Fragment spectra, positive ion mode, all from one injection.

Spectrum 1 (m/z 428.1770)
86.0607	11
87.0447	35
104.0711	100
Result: Likely formula C16H29NO12 ([M+H]+, ion C16H30NO12+). Retention time: 0.3 min.
Possible structures for C16H29NO12 [M+H]+ (probability): NCCCC(=O)OCC1OC(OC2OC(CO)C(O)C(O)C2O)C(O)C(O)C1O 0.18; other 0.82
Peak formulas, by exact mass: 86.0607 = C4H8NO+; 87.0447 = C4H7O2+; 104.0711 = C4H10NO2+

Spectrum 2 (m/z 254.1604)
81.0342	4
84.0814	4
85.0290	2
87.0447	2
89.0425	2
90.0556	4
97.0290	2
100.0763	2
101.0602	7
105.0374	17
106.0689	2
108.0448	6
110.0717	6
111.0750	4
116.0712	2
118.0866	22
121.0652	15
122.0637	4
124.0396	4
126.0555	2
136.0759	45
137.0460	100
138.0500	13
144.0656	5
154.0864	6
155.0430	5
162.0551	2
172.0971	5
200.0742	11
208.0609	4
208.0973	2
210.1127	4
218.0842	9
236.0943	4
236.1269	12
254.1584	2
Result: Low-mass fragments fit 118.0866 C5H12NO2+. Retention time: 0.4 min.

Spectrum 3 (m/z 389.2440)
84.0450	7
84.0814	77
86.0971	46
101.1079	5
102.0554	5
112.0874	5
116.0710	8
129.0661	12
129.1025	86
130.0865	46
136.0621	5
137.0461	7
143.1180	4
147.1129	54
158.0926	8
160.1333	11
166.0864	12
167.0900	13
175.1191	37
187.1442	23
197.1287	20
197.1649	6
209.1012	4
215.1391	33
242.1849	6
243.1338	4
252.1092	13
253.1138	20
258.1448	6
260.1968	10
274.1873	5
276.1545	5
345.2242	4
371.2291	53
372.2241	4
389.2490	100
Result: Low-mass fragments fit 158.0926 C6H12N3O2+, 147.1129 C6H15N2O2+, 129.0661 C5H9N2O2+, 116.0710 C5H10NO2+, 102.0554 C4H8NO2+, 101.1079 C5H13N2+, 86.0971 C5H12N+, 84.0814 C5H10N+, 84.0450 C4H6NO+. Commonly read as 86.0971 (leucine or isoleucine immonium), 84.0814 (lysine or pipecolate immonium), though other structures fit. Retention time: 0.4 min.

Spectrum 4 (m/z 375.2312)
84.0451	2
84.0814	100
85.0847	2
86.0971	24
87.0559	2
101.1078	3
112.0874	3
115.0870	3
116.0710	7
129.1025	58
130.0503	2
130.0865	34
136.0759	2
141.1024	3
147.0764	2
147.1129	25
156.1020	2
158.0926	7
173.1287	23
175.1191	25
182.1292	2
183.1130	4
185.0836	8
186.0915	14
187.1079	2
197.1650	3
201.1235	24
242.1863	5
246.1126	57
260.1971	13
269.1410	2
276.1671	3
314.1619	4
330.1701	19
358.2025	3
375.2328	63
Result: Low-mass fragments fit 158.0926 C6H12N3O2+, 147.1129 C6H15N2O2+, 116.0710 C5H10NO2+, 86.0971 C5H12N+, 84.0814 C5H10N+. Commonly read as 86.0971 (leucine or isoleucine immonium), 84.0814 (lysine or pipecolate immonium), though other structures fit. Retention time: 0.4 min.

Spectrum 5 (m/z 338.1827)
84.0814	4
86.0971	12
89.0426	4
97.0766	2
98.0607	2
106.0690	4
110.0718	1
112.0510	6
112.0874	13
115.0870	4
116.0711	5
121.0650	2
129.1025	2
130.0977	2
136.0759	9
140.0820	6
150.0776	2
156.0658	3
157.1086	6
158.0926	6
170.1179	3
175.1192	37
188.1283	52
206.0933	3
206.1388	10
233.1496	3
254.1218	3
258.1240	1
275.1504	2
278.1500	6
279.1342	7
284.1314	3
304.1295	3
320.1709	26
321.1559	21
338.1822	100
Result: Likely formula C14H27NO8 ([M+H]+, ion C14H28NO8+). Retention time: 0.4 min.
Peak formulas, by exact mass: 84.0814 = C5H10N+; 86.0971 = C5H12N+; 98.0607 = C5H8NO+; 116.0711 = C5H10NO2+; 136.0759 = C8H10NO+; 156.0658 = C7H10NO3+; 170.1179 = C9H16NO2+; 188.1283 = C9H18NO3+; 206.1388 = C9H20NO4+; 275.1504 = C13H23O6+ loss of CH5NO2; 320.1709 = C14H26NO7+ loss of H2O; 321.1559 = C14H25O8+ loss of NH3; 338.1822 = C14H28NO8+ (precursor)

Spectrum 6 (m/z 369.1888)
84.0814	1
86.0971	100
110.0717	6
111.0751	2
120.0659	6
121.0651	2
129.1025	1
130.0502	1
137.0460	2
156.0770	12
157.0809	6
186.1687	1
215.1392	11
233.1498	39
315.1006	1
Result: Low-mass fragments fit 156.0770 C6H10N3O2+, 120.0659 C4H10NO3+, 86.0971 C5H12N+. Commonly read as 86.0971 (leucine or isoleucine immonium), though other structures fit. Formula candidates: C15H25N6O5+, score 0.23. Retention time: 0.4 min.

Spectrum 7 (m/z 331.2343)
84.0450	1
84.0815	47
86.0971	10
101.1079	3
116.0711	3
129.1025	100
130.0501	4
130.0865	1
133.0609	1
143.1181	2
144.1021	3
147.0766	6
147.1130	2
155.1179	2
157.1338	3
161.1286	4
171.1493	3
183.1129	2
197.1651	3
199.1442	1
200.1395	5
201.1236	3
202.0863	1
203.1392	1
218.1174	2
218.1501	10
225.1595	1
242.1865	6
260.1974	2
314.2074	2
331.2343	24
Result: Tentatively Lys-Ala-Leu, CC(C)CC(NC(=O)C(C)NC(=O)C(N)CCCCN)C(=O)O or a related isomer (C15H30N4O4, [M+H]+). Likely class: Polypeptides. Retention time: 0.4 min.
Possible structures for C15H30N4O4 [M+H]+ (probability): Lys-Ala-Ile, CCC(C)C(NC(=O)C(C)NC(=O)C(N)CCCCN)C(=O)O 0.30; Lys-Ala-Leu, CC(C)CC(NC(=O)C(C)NC(=O)C(N)CCCCN)C(=O)O 0.12; Lys-Ile-Ala, CCC(C)C(NC(=O)C(N)CCCCN)C(=O)NC(C)C(=O)O 0.05; other 0.53
Peak formulas, by exact mass: 84.0815 = C5H10N+; 86.0971 = C5H12N+; 129.1025 = C6H13N2O+; 130.0501 = C5H8NO3+; 147.0766 = C5H11N2O3+; 200.1395 = C9H18N3O2+; 218.1501 = C9H20N3O3+; 242.1865 = C12H24N3O2+ loss of C3H7NO2; 331.2343 = C15H31N4O4+ (precursor)

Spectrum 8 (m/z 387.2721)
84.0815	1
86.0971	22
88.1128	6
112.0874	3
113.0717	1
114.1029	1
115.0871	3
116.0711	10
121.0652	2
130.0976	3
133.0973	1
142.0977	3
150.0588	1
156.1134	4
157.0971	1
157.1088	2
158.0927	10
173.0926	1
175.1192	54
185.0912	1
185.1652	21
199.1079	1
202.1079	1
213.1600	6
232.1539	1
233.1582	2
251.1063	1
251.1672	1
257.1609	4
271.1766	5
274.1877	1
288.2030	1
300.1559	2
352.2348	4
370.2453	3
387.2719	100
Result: Tentatively VIR, CCC(C)C(NC(=O)C(N)C(C)C)C(=O)NC(CCCN=C(N)N)C(=O)O or a related isomer (C17H34N6O4, [M+H]+). Likely class: Polypeptides. Retention time: 0.5 min.
Peak formulas, by exact mass: 86.0971 = C5H12N+; 88.1128 = C5H14N+; 112.0874 = C5H10N3+; 115.0871 = C5H11N2O+; 116.0711 = C5H10NO2+; 130.0976 = C5H12N3O+; 142.0977 = C6H12N3O+; 156.1134 = C7H14N3O+; 158.0927 = C6H12N3O2+; 175.1192 = C6H15N4O2+; 185.1652 = C10H21N2O+; 213.1600 = C11H21N2O2+; 257.1609 = C11H21N4O3+; 271.1766 = C12H23N4O3+; 352.2348 = C17H30N5O3+ loss of H2O + NH3; 370.2453 = C17H32N5O4+ loss of NH3; 387.2719 = C17H35N6O4+ (precursor)

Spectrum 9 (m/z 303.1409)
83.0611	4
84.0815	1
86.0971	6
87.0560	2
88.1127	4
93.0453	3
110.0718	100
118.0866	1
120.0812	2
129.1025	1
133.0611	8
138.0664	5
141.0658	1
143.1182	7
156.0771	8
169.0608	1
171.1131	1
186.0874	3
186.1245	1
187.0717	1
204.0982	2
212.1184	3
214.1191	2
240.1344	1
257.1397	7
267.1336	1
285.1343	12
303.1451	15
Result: Formula candidates: C10H19N6O5+, score 0.66. Top candidate: [M+H]+ of C10H18N6O5. Assuming C10H19N6O5+: peaks explained: 156.0771 C6H10N3O2+, 143.1182 C7H15N2O+, 138.0664 C6H8N3O+, 133.0611 C4H9N2O3+, 110.0718 C5H8N3+, 88.1127 C5H14N+, 86.0971 C5H12N+. Retention time: 0.5 min.

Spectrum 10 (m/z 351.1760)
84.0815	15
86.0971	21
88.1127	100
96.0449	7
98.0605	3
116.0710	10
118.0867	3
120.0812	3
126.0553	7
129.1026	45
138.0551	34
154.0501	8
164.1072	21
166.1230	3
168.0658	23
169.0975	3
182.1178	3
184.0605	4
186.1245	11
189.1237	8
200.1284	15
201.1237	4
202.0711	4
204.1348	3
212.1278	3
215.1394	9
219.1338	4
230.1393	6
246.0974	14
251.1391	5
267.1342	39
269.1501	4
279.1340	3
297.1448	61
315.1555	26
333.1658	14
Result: Tentative composition C14H27N2O8+. A better scan would help confirm this. Retention time: 0.5 min.
Peak formulas, by exact mass: 84.0815 = C5H10N+; 86.0971 = C5H12N+; 88.1127 = C5H14N+; 96.0449 = C5H6NO+; 116.0710 = C5H10NO2+; 126.0553 = C6H8NO2+; 129.1026 = C6H13N2O+; 138.0551 = C7H8NO2+; 154.0501 = C7H8NO3+; 164.1072 = C10H14NO+; 168.0658 = C8H10NO3+; 189.1237 = C8H17N2O3+; 200.1284 = C10H18NO3+; 202.0711 = C8H12NO5+; 215.1394 = C10H19N2O3+; 230.1393 = C11H20NO4+; 246.0974 = C10H16NO6+; 251.1391 = C13H19N2O3+; 267.1342 = C13H19N2O4+ loss of CH8O4; 297.1448 = C14H21N2O5+ loss of 3 H2O; 315.1555 = C14H23N2O6+ loss of 2 H2O; 333.1658 = C14H25N2O7+ loss of H2O

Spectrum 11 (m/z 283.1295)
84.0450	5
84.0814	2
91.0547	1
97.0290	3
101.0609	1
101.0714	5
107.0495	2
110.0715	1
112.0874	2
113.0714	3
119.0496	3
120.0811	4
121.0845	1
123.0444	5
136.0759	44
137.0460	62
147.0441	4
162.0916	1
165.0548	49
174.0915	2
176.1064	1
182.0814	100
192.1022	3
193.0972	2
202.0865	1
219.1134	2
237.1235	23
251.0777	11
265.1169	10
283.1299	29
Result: Tentatively Thr-Tyr, CC(O)C(N)C(=O)NC(Cc1ccc(O)cc1)C(=O)O or a related isomer (C13H18N2O5, [M+H]+). Likely class: Carboxylic acids and derivatives. Retention time: 0.6 min.
Possible structures for C13H18N2O5 [M+H]+ (probability): Thr-Tyr, CC(O)C(N)C(=O)NC(Cc1ccc(O)cc1)C(=O)O 0.65; other 0.35
Peak formulas, by exact mass: 84.0450 = C4H6NO+; 101.0714 = C4H9N2O+; 123.0444 = C7H7O2+; 136.0759 = C8H10NO+; 147.0441 = C9H7O2+; 165.0548 = C9H9O3+; 182.0814 = C9H12NO3+; 237.1235 = C12H17N2O3+ loss of CH2O2; 283.1299 = C13H19N2O5+ (precursor)

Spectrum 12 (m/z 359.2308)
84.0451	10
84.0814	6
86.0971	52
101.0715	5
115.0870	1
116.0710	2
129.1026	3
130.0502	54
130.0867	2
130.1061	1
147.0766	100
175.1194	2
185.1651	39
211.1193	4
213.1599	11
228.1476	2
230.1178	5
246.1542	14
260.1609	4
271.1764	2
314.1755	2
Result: Likely formula C16H30N4O5 ([M+H]+, ion C16H31N4O5+). Likely class: Polypeptides. Retention time: 0.7 min.
Possible structures for C16H30N4O5 [M+H]+ (probability): Val-Leu-Gln, CC(C)CC(NC(=O)C(N)C(C)C)C(=O)NC(CCC(N)=O)C(=O)O 0.21; Val-Ile-Gln, CCC(C)C(NC(=O)C(N)C(C)C)C(=O)NC(CCC(N)=O)C(=O)O 0.12; other 0.67
Peak formulas, by exact mass: 84.0451 = C4H6NO+; 84.0814 = C5H10N+; 86.0971 = C5H12N+; 101.0715 = C4H9N2O+; 130.0502 = C5H8NO3+; 147.0766 = C5H11N2O3+; 185.1651 = C10H21N2O+; 211.1193 = C9H15N4O2+; 213.1599 = C11H21N2O2+; 230.1178 = C14H16NO2+

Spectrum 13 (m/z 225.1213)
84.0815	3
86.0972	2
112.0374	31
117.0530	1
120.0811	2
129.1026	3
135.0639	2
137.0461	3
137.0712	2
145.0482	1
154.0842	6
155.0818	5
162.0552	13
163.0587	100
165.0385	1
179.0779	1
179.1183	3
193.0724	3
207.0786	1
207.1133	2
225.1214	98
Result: Tentative composition C9H18N2NaO3+. A better scan would help confirm this. Retention time: 0.7 min.

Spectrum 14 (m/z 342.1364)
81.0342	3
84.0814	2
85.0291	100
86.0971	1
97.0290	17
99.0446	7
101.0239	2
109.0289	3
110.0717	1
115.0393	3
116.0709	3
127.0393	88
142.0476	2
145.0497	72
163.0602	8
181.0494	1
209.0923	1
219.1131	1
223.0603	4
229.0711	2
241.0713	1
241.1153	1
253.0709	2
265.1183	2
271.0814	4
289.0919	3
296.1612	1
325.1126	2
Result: Low-mass fragments fit 99.0446 C5H7O2+, 97.0290 C5H5O2+, 85.0291 C4H5O2+. Formula candidates: C16H24NO5S+, score 0.38. Retention time: 0.7 min.

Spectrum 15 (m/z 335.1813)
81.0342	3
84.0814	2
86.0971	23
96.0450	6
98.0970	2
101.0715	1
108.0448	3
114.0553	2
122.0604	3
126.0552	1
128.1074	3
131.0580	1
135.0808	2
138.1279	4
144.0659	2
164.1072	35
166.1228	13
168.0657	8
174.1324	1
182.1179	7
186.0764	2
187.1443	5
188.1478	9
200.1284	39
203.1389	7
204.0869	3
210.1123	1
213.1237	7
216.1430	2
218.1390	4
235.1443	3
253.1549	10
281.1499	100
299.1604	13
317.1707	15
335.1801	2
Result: Likely formula C14H26N2O7 ([M+H]+, ion C14H27N2O7+). A better scan would help confirm this. Retention time: 0.7 min.
Peak formulas, by exact mass: 86.0971 = C5H12N+; 96.0450 = C5H6NO+; 164.1072 = C10H14NO+; 166.1228 = C10H16NO+; 168.0657 = C8H10NO3+; 182.1179 = C10H16NO2+; 187.1443 = C9H19N2O2+; 200.1284 = C10H18NO3+; 203.1389 = C9H19N2O3+; 213.1237 = C10H17N2O3+; 253.1549 = C13H21N2O3+ loss of CH6O4; 281.1499 = C14H21N2O4+ loss of 3 H2O; 299.1604 = C14H23N2O5+ loss of 2 H2O; 317.1707 = C14H25N2O6+ loss of H2O; 335.1801 = C14H27N2O7+ (precursor)

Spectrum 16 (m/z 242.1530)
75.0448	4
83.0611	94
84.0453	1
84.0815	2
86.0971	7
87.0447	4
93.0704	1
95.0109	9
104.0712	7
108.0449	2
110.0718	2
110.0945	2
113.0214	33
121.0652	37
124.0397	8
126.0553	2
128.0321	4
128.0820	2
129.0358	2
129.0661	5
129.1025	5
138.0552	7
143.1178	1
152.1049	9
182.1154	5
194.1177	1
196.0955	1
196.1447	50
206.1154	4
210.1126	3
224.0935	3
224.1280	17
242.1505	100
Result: Low-mass fragments fit 86.0971 C5H12N+. Retention time: 0.7 min.

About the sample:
Species: Mus musculus
Instrument: Q Exactive
Study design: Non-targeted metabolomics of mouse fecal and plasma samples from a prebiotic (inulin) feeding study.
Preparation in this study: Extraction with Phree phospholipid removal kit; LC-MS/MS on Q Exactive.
Sample: treatment: inulin prebiotic; material: feces; extract: Phree phospholipid removal kit
Study: Plasma and Fecal Samples
